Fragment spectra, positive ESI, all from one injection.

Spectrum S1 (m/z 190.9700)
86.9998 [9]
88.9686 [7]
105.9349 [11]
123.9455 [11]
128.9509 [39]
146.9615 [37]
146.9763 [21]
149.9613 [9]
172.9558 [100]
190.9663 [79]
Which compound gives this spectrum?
Likely inorganic or metal-containing ion. RT = 0.8 min

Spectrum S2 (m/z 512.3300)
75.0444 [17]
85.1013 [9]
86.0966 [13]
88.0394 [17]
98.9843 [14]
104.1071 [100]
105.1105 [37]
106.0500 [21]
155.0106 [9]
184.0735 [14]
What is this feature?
No formula scored well. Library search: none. RT = 9.6 min

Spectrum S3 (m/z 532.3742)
86.0967 [18] [C5H12N+]
104.1072 [88] [C5H14NO+]
146.9821 [9] [C2H5NaO4P+]
473.3011 [100] [C23H47NaO6P+ (loss of C3H9N)]
532.3746 [25] [C26H56NNaO6P+ precursor]
What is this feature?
Likely the lipid LPC O-18:0 (C26H56NO6P, [M+Na]+). RT = 9.6 min

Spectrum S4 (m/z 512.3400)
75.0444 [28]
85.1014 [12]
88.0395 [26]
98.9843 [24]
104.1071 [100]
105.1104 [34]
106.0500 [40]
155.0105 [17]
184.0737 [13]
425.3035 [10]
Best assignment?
No formula scored well. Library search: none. RT = 9.7 min

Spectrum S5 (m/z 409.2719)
81.0701 [4] [C6H9+]
83.0857 [18] [C6H11+]
85.1015 [4]
95.0857 [5] [C7H11+]
97.1014 [22] [C7H13+]
111.1171 [11] [C8H15+]
113.0000 [100] [CH6O4P+]
121.1012 [2]
169.0265 [4]
187.0367 [7] [C4H12O6P+]
What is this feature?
Ion C20H42O6P+, likely [M+H]+ of C20H41O6P; structure open. RT = 9.9 min.
Ranked candidates for C20H41O6P [M+H]+: CCCCCCCCCCCCCCCC1OCC(COP(=O)(O)OC)O1 (in silico) 0.19; something else 0.81

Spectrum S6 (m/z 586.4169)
89.0600 [11] [C4H9O2+ (piece *CCOCCO)]
133.0863 [5] [C6H13O3+ (piece *CCOCCOCCO)]
199.1696 [100] [C12H23O2+ (piece *CCOC(=O)CCCCCCCCC)]
230.8248 [1]
290.0787 [2]
291.8466 [1]
343.9503 [1]
557.5282 [2]
What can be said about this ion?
[M+NH4]+ of C28H56O11, probably CCCCCCCCCC(=O)OCCOCCOCCOCCOCCOCCOCCOCCOCCO. RT = 10.0 min.
Ranked candidates for C28H56O11 [M+NH4]+: CCCCCCCCCC(=O)OCCOCCOCCOCCOCCOCCOCCOCCOCCO 0.71; something else 0.29

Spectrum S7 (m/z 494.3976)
109.0051 [3]
150.0678 [3]
168.0787 [100] [C5H15NO3P+]
476.3867 [13] [C26H55NO4P+ (loss of H2O)]
494.3975 [60] [C26H57NO5P+ precursor]
What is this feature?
Ion formula probably C26H57NO5P+. RT = 10.0 min

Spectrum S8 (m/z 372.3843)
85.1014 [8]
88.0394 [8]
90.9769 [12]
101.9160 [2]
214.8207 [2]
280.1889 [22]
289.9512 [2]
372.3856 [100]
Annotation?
No formula scored well. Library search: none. RT = 10.1 min

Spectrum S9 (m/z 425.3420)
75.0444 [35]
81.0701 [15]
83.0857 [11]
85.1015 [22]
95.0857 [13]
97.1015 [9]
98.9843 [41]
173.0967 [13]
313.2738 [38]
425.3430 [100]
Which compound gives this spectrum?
No formula scored well. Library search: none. RT = 10.2 min

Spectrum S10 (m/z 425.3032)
75.0444 [97] [C3H7O2+]
81.0702 [34] [C6H9+]
83.0857 [21] [C6H11+]
85.1014 [50] [C6H13+]
95.0858 [26] [C7H11+]
98.9844 [100] [H4O4P+]
109.1013 [20] [C8H13+]
173.0963 [27] [C12H13O+]
313.2740 [73] [C19H37O3+ (loss of C2H9O3P)]
393.3155 [21]
Best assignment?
Likely the lipid LPA O-18:0 (C21H45O6P, [M+H]+). RT = 10.3 min

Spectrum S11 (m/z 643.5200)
79.0545 [9] [C6H7+]
81.0701 [14] [C6H9+]
91.0543 [10] [C7H7+]
94.0653 [17] [C6H8N+]
95.0857 [15] [C7H11+]
126.0314 [9] [C2H9NO3P+]
262.2533 [100] [C18H32N+]
280.2636 [30] [C18H34NO+]
500.4834 [84] [C34H62NO+ (loss of C2H10NO4P)]
518.4938 [80] [C34H64NO2+ (loss of C2H8NO3P)]
Annotation?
Ion C36H72N2O5P+, likely [M+H]+ of C36H71N2O5P; structure open. RT = 10.3 min.
Ranked candidates for C36H71N2O5P [M+H]+: CCCCCCCCCC=CCCC=CC(O)C(COP(=O)(O)CCN)NC(=O)CCCCCCCCCCCCCCC 0.46; something else 0.54

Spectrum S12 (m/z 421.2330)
81.0702 [6] [C6H9+]
90.9769 [4]
95.0858 [7] [C7H11+]
98.9843 [14]
146.9820 [31] [C2H5NaO4P+]
155.0107 [37]
203.0437 [6] [C6H13NaO4P+]
221.0553 [11] [C6H15NaO5P+]
321.1440 [32] [C12H27NaO6P+ (loss of C6H12O)]
421.2328 [100] [C18H39NaO7P+ precursor]
Annotation?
[M+Na]+ of C18H39O7P, probably Tri(butoxyethyl)phosphate, CCCCOCCOP(=O)(OCCOCCCC)OCCOCCCC. Class: Organic phosphoric acids and derivatives. RT = 10.4 min.
Ranked candidates for C18H39O7P [M+Na]+: Tri(butoxyethyl)phosphate, CCCCOCCOP(=O)(OCCOCCCC)OCCOCCCC 0.82; tris[2-(2-methylpropoxy)ethyl] phosphate, CC(C)COCCOP(=O)(OCCOCC(C)C)OCCOCC(C)C 0.03; something else 0.15

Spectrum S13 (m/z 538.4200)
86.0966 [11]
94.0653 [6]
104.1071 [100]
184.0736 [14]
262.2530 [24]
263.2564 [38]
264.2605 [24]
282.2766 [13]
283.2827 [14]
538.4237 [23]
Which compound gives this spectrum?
No formula scored well. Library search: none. RT = 10.4 min

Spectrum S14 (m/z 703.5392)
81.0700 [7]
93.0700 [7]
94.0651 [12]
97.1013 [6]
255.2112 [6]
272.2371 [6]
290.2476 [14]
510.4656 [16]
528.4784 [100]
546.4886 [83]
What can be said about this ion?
Ranked ion formulas (unconfirmed): C38H76N2O7P+, score 0.36. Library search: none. RT = 10.4 min

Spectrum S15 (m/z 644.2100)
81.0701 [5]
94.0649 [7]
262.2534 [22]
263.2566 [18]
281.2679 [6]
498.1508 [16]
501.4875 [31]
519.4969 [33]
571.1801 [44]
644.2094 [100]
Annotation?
Precursor loses C6H10O4 to 498.1508. No formula scored well. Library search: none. RT = 10.5 min

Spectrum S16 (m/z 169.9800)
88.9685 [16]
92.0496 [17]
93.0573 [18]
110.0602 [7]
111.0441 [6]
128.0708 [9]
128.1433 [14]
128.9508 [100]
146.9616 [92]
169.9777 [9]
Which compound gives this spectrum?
Likely inorganic or metal-containing ion. RT = 10.5 min

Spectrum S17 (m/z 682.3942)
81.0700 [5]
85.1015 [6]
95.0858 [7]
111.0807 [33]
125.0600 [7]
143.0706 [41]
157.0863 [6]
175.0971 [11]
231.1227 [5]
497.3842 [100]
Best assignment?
Ranked ion formulas (unconfirmed): C32H61NO12P+, score 0.30; C39H56NO9+, score 0.13. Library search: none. RT = 10.5 min

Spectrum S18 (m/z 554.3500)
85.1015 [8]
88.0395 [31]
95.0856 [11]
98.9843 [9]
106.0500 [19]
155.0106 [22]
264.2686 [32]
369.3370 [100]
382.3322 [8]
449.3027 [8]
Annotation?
No formula scored well. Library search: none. RT = 10.7 min

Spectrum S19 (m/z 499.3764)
90.9768 [5]
99.0442 [13] [C5H7O2+]
100.0474 [1]
110.8439 [1]
158.9641 [2]
226.9520 [7]
230.1399 [2] [C11H20NO4+]
467.2834 [2]
467.3499 [47] [C26H47N2O5+ (loss of CH4O)]
499.3763 [100] [C27H51N2O6+ precursor]
Which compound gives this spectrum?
Ion formula probably C27H51N2O6+. This ion alone may not settle the call. RT = 10.7 min

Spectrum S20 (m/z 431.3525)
81.0701 [6] [C6H9+]
83.0855 [6] [C6H11+]
151.0759 [29] [C9H11O2+]
167.0706 [100] [C9H11O3+]
177.0915 [6] [C11H13O2+]
179.1070 [6] [C11H15O2+]
193.0864 [15] [C11H13O3+]
203.1073 [6] [C13H15O2+]
207.1023 [18] [C12H15O3+]
431.3544 [35] [C28H47O3+ precursor]
Annotation?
Ion C28H47O3+, likely [M+H]+ of C28H46O3; structure open. RT = 11.4 min.
Ranked candidates for C28H46O3 [M+H]+: CC(=CCC1=C(O)C(C)=C(C)C(=O)C1=O)CCCC(C)CCCC(C)CCCC(C)C 0.25; CC1=C(C)C2=C(CCC(C)(CCCC(C)CCCC(C)CCCC(C)C)O2)C(=O)C1=O 0.19; 2-hexadecyl-2,7,8-trimethyl-3,4-dihydrochromene-5,6-dione, CCCCCCCCCCCCCCCCC1(C)CCC2=C(O1)C(C)=C(C)C(=O)C2=O 0.03; something else 0.53

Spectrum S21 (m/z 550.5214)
81.0702 [6] [C6H9+]
94.0655 [10] [C6H8N+]
95.0857 [6] [C7H11+]
96.0810 [9] [C6H10N+]
119.0857 [6] [C9H11+]
256.2636 [19] [C16H34NO+]
262.2532 [45] [C18H32N+]
276.2688 [100] [C19H34N+]
280.2622 [6]
294.2790 [8] [C19H36NO+]
Which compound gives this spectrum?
Ion C35H68NO3+, likely [M+H]+ of C35H67NO3; structure open. RT = 11.6 min

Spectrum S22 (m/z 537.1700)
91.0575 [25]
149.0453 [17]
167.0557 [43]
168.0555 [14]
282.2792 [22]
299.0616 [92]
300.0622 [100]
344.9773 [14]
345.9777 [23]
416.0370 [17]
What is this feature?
Likely siloxane background ion. RT = 12.1 min

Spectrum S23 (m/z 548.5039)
81.0702 [78] [C6H9+]
95.0856 [41] [C7H11+]
131.0855 [28] [C10H11+]
133.1013 [35] [C10H13+]
145.1014 [26] [C11H13+]
159.1173 [25] [C12H15+]
256.2637 [55] [C16H34NO+]
257.2267 [65] [C19H29+]
274.2532 [100] [C19H32N+]
292.2640 [34] [C19H34NO+]
Which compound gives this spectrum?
A weak lead: Cer 35:3;O2, C35H65NO3, [M+H]+. RT = 12.5 min

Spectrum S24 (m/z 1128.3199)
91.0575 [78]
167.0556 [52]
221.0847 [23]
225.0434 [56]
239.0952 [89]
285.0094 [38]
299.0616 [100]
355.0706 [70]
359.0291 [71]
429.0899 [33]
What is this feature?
Likely siloxane background ion. RT = 12.9 min

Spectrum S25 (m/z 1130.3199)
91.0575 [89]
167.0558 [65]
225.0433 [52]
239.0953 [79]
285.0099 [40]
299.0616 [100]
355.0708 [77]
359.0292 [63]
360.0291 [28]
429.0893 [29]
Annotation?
Likely siloxane background ion. RT = 13.0 min

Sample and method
Acquired on: Q Exactive
Run details: run type: blank
Dataset: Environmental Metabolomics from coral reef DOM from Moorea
